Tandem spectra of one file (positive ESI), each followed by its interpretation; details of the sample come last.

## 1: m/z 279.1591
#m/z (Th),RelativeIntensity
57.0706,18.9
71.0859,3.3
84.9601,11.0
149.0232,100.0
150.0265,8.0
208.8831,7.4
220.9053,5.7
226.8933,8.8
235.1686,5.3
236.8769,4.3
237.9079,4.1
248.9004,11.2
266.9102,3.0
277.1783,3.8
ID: Ion C16H23O4+, likely [M+H]+ of C16H22O4; structure open. Likely class: Benzene and substituted derivatives. Estimated probability 0.83. Eluted at 1048 s.
Fragment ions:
  m/z 235.1686 C15H23O2+ loss of CO2
  m/z 149.0232 C8H5O3+ loss of C8H18O
  m/z 57.0706 C4H9+
Ranked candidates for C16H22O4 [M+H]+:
  13% Octyl hydrogen phthalate, CCCCCCCCOC(=O)c1ccccc1C(=O)O
  9% Diisobutyl phthalate, CC(C)COC(=O)c1ccccc1C(=O)OCC(C)C
  7% MEHP, CCCCC(CC)COC(=O)c1ccccc1C(=O)O
  6% Dibutyl phthalate, CCCCOC(=O)c1ccccc1C(=O)OCCCC
  65% something else

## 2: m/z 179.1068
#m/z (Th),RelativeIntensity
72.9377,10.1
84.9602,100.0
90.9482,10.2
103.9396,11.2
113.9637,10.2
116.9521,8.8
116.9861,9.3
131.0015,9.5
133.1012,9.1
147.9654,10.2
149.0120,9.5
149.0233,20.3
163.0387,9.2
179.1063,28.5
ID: Ion C11H15O2+, likely [M+H]+ of C11H14O2; structure open. Much of the strong signal is not assigned to this ion. Eluted at 1049 s.

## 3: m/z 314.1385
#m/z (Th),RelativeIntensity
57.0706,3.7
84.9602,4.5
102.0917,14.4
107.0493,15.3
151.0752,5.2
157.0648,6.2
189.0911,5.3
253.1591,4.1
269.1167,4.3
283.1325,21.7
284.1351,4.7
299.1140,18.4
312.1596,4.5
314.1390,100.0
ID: Ion formula probably C18H20NO4+. Eluted at 1047 s.

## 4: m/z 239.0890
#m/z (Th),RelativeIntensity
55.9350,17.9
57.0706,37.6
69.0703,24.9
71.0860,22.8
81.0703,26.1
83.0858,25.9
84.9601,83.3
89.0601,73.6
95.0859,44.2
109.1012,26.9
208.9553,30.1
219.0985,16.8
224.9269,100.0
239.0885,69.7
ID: Ion formula probably C10H16NaO5+. The call may need more than this one scan. Estimated probability 0.75. Eluted at 1049 s.
Fragment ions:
  m/z 239.0885 C10H16NaO5+ precursor
  m/z 109.1012 C8H13+ loss of C2H3NaO5
  m/z 95.0859 C7H11+ loss of C3H5NaO5
  m/z 89.0601 C4H9O2+ loss of C6H7NaO3
  m/z 83.0858 C6H11+ loss of C4H5NaO5
  m/z 81.0703 C6H9+ loss of C4H7NaO5
  m/z 71.0860 C5H11+ loss of C5H5NaO5
  m/z 69.0703 C5H9+ loss of C5H7NaO5
  m/z 57.0706 C4H9+ loss of C6H7NaO5

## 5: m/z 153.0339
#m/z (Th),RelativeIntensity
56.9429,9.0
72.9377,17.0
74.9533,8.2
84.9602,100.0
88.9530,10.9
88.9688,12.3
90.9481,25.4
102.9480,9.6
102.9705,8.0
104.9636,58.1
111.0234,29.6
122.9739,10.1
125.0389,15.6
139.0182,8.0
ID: Losses from the precursor: CO to 125.0389, C2H2O to 111.0234. Eluted at 1047 s.

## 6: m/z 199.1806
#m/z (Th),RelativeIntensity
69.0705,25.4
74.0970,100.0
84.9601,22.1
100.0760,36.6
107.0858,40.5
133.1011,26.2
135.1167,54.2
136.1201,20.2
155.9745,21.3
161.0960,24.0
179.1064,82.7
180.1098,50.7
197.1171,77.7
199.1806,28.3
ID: Ion formula probably C11H23N2O+. The call may need more than this one scan. Eluted at 1045 s.

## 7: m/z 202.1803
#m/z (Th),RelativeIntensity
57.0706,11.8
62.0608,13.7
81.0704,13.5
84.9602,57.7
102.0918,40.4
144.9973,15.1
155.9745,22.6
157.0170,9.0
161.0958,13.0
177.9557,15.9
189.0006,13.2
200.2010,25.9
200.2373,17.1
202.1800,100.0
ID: Composition C11H24NO2+; not identified further. Much of the strong signal is not assigned to this ion. Eluted at 1047 s.

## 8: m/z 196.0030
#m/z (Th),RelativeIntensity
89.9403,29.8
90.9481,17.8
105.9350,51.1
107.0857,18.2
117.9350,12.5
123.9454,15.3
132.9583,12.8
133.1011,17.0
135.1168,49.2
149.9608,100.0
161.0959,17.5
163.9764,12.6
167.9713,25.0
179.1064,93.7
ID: Reads as inorganic or metal-containing ion. Estimated probability 0.80. Eluted at 1047 s.

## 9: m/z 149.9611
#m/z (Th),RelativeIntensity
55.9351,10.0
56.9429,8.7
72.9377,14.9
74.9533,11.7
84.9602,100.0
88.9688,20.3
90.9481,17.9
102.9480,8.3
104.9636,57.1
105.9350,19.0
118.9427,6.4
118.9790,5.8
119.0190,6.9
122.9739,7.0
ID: Reads as inorganic or metal-containing ion. Estimated probability 0.80. Eluted at 1046 s.

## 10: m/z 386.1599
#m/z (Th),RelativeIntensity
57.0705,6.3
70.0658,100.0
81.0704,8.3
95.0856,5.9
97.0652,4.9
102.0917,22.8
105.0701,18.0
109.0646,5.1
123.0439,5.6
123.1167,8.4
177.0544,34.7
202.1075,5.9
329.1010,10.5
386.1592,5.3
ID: By mass alone: 123.1167 C9H15+, 123.0439 C7H7O2+, 109.0646 C7H9O+, 105.0701 C8H9+, 102.0917 C5H12NO+, 95.0856 C7H11+, 81.0704 C6H9+. Eluted at 1048 s.

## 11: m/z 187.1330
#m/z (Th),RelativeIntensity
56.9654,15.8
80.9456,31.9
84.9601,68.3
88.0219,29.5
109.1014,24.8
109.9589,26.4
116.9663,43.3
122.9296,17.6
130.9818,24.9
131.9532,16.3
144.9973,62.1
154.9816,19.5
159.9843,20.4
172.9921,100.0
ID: Ion formula probably C10H19O3+. The call may need more than this one scan. Much of the strong signal is not assigned to this ion. Eluted at 1044 s.

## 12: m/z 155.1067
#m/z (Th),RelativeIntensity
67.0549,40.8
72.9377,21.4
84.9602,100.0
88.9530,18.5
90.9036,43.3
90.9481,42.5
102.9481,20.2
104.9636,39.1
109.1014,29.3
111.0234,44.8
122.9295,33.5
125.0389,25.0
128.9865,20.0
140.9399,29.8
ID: Ion C9H15O2+, likely [M+H]+ of C9H14O2; structure open. Much of the strong signal is not assigned to this ion. Eluted at 1047 s.

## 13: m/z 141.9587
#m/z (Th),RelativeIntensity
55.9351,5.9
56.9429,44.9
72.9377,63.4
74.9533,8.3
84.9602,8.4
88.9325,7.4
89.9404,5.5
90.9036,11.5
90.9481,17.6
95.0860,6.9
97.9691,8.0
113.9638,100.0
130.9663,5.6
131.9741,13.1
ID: Reads as inorganic or metal-containing ion. Estimated probability 0.80. Eluted at 1045 s.

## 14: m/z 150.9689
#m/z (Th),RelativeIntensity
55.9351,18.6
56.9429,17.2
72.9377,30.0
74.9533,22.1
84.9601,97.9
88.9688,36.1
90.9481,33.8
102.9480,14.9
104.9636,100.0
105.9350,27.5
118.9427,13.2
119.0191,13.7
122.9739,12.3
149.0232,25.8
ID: Reads as inorganic or metal-containing ion. Estimated probability 0.80. Eluted at 1046 s.

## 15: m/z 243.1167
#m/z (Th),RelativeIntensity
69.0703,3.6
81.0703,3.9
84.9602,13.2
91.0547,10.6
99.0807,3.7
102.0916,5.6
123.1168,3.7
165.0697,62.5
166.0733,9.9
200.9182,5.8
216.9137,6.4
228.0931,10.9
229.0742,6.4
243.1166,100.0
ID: Tentatively Triphenylmethanol, OC(c1ccccc1)(c1ccccc1)c1ccccc1 (C19H16O, [M+H-H2O]+). Estimated probability 0.56. Eluted at 1046 s.
Fragment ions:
  m/z 243.1166 C19H15+ precursor
  m/z 228.0931 C18H12+•
  m/z 165.0697 C13H9+ loss of C6H6
  m/z 91.0547 C7H7+ loss of C12H8
Ranked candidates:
  56% Triphenylmethanol, OC(c1ccccc1)(c1ccccc1)c1ccccc1 as [M+H-H2O]+
  3% 9-phenyl-9H-fluorene, c1ccc(C2c3ccccc3-c3ccccc32)cc1 as [M+H]+
  41% something else

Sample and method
Species: Nelumbo nucifera
Instrument: Q Exactive
Study design: Lotus leaf (Nelumbinis Folium) was analysed by LC-MS/MS for a GNPS molecular networking workshop.
Material: leaf
Method: Q Exactive
Study: Workshop molecular network
